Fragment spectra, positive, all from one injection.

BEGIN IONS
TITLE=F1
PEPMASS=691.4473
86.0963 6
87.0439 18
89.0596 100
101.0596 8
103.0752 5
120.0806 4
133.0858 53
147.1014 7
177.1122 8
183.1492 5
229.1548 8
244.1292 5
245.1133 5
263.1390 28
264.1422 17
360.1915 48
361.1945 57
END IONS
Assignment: Tentative composition C32H67O15+. This scan alone may not settle the call. Confidence 0.70. Eluted at 356 s.
Peak formulas, by exact mass: 87.0439 C4H7O2+ | 89.0596 C4H9O2+ | 101.0596 C5H9O2+ | 103.0752 C5H11O2+ | 133.0858 C6H13O3+ | 147.1014 C7H15O3+ | 177.1122 C8H17O4+

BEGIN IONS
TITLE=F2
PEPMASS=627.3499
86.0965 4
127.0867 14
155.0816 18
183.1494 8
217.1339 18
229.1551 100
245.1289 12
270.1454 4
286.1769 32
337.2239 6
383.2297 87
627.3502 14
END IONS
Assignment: [M+H]+ of C32H46N6O7; probably Isoleucine, L-prolyl-phenylalanyl-prolylglycyl-prolyl-, CCC(C)C(NC(=O)C1CCCN1C(=O)CNC(=O)C1CCCN1C(=O)C(Cc1ccccc1)NC(=O)C1CCCN1)C(=O)O or a near isomer. Likely class: Polypeptides. Confidence 0.72. Eluted at 358 s.
Candidates for C32H46N6O7 [M+H]+, with the chance of each: Isoleucine, L-prolyl-phenylalanyl-prolylglycyl-prolyl-, CCC(C)C(NC(=O)C1CCCN1C(=O)CNC(=O)C1CCCN1C(=O)C(Cc1ccccc1)NC(=O)C1CCCN1)C(=O)O 0.72 | CC(C)CC(NC(=O)C1CCCN1C(=O)CNC(=O)C1CCCN1C(=O)C(Cc1ccccc1)NC(=O)C1CCCN1)C(=O)O (in silico) 0.03 | other 0.25
Peak formulas, by exact mass: 86.0965 C5H12N+ | 127.0867 C6H11N2O+ | 155.0816 C7H11N2O2+ | 183.1494 C10H19N2O+ | 217.1339 C13H17N2O+ | 229.1551 C11H21N2O3+ | 245.1289 C14H17N2O2+ | 270.1454 C12H20N3O4+ | 286.1769 C13H24N3O4+ | 337.2239 C17H29N4O3+ | 383.2297 C18H31N4O5+ | 627.3502 C32H47N6O7+ (precursor)

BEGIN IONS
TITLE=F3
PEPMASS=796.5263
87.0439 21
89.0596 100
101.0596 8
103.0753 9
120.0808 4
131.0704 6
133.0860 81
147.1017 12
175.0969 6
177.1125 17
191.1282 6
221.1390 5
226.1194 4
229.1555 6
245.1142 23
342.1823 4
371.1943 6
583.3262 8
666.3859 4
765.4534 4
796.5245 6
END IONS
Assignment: C36H78NO17+; most likely C36H74O17 as [M+NH4]+. No structure assigned. Confidence 0.75. Eluted at 360 s.
Peak formulas, by exact mass: 87.0439 C4H7O2+ | 89.0596 C4H9O2+ | 101.0596 C5H9O2+ | 103.0753 C5H11O2+ | 131.0704 C6H11O3+ | 133.0860 C6H13O3+ | 147.1017 C7H15O3+ | 175.0969 C8H15O4+ | 177.1125 C8H17O4+ | 191.1282 C9H19O4+ | 221.1390 C10H21O5+ | 796.5245 C36H78NO17+ (precursor)

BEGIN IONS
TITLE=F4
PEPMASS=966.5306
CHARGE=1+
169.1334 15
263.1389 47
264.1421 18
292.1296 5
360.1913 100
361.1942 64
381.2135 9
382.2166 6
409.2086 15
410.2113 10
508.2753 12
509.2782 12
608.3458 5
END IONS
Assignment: C48H72N9O12+; most likely C48H71N9O12 as [M+H]+. No structure assigned. This scan alone may not settle the call. Confidence 0.70. Eluted at 362 s.
Peak formulas, by exact mass: 169.1334 C9H17N2O+ | 263.1389 C14H19N2O3+ | 360.1913 C19H26N3O4+

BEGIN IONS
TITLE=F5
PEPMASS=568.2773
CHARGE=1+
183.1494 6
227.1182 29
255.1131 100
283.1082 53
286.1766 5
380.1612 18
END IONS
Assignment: Formula: undetermined. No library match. Eluted at 363 s.

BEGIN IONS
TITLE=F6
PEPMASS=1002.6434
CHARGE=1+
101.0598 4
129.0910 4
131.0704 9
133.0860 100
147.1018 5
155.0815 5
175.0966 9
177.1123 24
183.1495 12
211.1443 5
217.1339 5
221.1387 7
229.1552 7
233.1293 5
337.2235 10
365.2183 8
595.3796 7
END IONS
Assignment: Fragments with one fitting formula: 155.0815 C7H11N2O2+, 133.0860 C6H13O3+, 131.0704 C6H11O3+. Formula: undetermined. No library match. Eluted at 364 s.

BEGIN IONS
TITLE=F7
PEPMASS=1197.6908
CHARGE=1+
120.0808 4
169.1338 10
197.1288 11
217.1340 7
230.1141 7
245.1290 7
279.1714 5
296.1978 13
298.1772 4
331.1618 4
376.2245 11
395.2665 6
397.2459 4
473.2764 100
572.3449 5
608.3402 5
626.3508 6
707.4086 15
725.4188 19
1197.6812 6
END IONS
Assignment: Tentative composition C58H93N12O15+. Confidence 0.59. Eluted at 366 s.
Peak formulas, by exact mass: 120.0808 C8H10N+ | 169.1338 C9H17N2O+ | 197.1288 C10H17N2O2+ | 217.1340 C13H17N2O+ | 245.1290 C14H17N2O2+ | 279.1714 C15H23N2O3+ | 1197.6812 C58H93N12O15+ (precursor)

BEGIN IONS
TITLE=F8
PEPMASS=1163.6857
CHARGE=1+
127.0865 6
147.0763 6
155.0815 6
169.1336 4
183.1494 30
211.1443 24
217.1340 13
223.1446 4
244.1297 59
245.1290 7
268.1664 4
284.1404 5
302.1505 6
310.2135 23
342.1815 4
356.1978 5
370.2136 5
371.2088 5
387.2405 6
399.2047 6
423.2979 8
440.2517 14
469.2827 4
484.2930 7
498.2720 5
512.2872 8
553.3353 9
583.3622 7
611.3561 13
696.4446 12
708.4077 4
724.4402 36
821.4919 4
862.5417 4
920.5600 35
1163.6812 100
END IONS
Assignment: Fragments with one fitting formula: 169.1336 C9H17N2O+, 155.0815 C7H11N2O2+, 147.0763 C5H11N2O3+, 127.0865 C6H11N2O+. Formula: undetermined. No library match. Eluted at 366 s.

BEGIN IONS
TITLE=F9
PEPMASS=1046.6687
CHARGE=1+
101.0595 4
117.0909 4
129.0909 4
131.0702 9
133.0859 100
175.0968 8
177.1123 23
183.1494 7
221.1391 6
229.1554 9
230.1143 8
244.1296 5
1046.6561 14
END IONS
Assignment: Fragments with one fitting formula: 133.0859 C6H13O3+, 131.0702 C6H11O3+. Formula: undetermined. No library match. Eluted at 367 s.

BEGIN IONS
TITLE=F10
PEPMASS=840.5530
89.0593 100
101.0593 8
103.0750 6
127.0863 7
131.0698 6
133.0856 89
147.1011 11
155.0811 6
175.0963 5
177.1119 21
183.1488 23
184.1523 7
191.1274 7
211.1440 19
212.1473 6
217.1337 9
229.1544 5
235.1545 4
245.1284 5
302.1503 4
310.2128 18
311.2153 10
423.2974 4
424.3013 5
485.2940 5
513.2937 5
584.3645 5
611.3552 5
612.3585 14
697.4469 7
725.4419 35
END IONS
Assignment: Fragments with one fitting formula: 127.0863 C6H11N2O+, 89.0593 C4H9O2+. Formula: undetermined. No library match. Eluted at 368 s.

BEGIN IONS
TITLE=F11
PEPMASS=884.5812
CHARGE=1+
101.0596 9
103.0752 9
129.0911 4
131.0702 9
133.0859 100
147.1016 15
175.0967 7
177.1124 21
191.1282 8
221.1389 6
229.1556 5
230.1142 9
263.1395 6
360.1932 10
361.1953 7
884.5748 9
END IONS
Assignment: Fragments with one fitting formula: 147.1016 C7H15O3+, 133.0859 C6H13O3+, 131.0702 C6H11O3+, 103.0752 C5H11O2+, 101.0596 C5H9O2+. Formula: undetermined. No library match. Eluted at 369 s.

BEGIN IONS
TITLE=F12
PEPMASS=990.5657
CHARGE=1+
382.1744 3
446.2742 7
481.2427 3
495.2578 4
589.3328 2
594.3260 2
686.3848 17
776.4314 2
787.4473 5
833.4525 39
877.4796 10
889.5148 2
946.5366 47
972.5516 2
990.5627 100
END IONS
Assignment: Tentatively CC(C)CC(NC(=O)C(Cc1ccccc1)NC(=O)C1CCCN1C(=O)C1CCCN1C(=O)C(NC(=O)C(NC(=O)C(NC(=O)C1CCCN1C(=O)C(N)C(C)O)C(C)C)C(C)C)C(C)C)C(=O)O or a related isomer (C49H77N9O11, [M+Na]+). Likely class: Polypeptides. Confidence 0.52. Eluted at 371 s.
Candidates for C49H77N9O11 [M+Na]+, with the chance of each: CC(C)CC(NC(=O)C(Cc1ccccc1)NC(=O)C1CCCN1C(=O)C1CCCN1C(=O)C(NC(=O)C(NC(=O)C(NC(=O)C1CCCN1C(=O)C(N)C(C)O)C(C)C)C(C)C)C(C)C)C(=O)O 0.19 | other 0.81
Peak formulas, by exact mass: 972.5516 C49H75N9NaO10+ (H2O lost) | 990.5627 C49H77N9NaO11+ (precursor)

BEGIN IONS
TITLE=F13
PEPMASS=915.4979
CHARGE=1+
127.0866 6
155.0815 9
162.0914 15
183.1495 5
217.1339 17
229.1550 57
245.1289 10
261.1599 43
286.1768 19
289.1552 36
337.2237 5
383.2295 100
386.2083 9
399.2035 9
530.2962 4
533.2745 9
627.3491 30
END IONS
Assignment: C48H67N8O10+; most likely C48H66N8O10 as [M+H]+. No structure assigned. Confidence 0.73. Eluted at 371 s.
Peak formulas, by exact mass: 127.0866 C6H11N2O+ | 155.0815 C7H11N2O2+ | 162.0914 C10H12NO+ | 183.1495 C10H19N2O+ | 217.1339 C13H17N2O+ | 229.1550 C11H21N2O3+ | 245.1289 C14H17N2O2+ | 261.1599 C15H21N2O2+ | 289.1552 C16H21N2O3+ | 337.2237 C17H29N4O3+

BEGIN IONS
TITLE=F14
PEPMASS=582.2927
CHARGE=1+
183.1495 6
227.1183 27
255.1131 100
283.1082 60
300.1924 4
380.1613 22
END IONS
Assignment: Tentative composition C29H44NO11+. This scan alone may not settle the call. Some main peaks are unassigned, so the spectrum may be mixed. Eluted at 373 s.

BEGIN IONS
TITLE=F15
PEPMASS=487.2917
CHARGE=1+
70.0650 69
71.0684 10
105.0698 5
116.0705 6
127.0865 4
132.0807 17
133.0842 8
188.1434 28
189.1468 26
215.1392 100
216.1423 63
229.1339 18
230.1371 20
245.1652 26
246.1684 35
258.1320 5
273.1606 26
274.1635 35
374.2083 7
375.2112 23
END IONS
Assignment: C26H39N4O5+; most likely C26H38N4O5 as [M+H]+. No structure assigned. This scan alone may not settle the call. Confidence 0.72. Eluted at 373 s.
Peak formulas, by exact mass: 70.0650 C4H8N+ | 105.0698 C8H9+ | 116.0705 C5H10NO2+ | 127.0865 C6H11N2O+ | 132.0807 C9H10N+ | 188.1434 C13H18N+ | 215.1392 C10H19N2O3+ | 229.1339 C14H17N2O+ | 245.1652 C15H21N2O+ | 273.1606 C16H21N2O2+ | 374.2083 C20H28N3O4+

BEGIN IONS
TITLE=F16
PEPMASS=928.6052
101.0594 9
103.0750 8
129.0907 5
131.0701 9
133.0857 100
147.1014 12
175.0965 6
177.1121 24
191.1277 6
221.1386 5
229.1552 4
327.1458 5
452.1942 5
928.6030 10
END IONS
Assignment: Fragments with one fitting formula: 147.1014 C7H15O3+, 133.0857 C6H13O3+, 131.0701 C6H11O3+, 129.0907 C7H13O2+, 101.0594 C5H9O2+. Formula: undetermined. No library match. Eluted at 374 s.

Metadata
Source: Escherichia coli
MS platform: Orbitrap ID-X
Medium: LB
Method: Orbitrap ID-X LC-MS/MS
Extract: XAD resin
Dataset: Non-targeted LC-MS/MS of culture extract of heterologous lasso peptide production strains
